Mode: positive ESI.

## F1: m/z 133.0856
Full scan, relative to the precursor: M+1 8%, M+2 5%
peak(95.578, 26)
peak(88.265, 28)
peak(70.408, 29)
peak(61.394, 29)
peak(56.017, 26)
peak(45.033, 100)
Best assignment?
Best ion formula, uncertain: C6H13O3+. Observed at 1.0 min. Energy setting: 50.

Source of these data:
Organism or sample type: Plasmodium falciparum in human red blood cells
Acquired on: Thermo Orbitrap Exploris 240
Health: infected
Strain: PfD7-GFP
Time: 12 h
Dose: 41 µM
Material: red blood cells
Sample: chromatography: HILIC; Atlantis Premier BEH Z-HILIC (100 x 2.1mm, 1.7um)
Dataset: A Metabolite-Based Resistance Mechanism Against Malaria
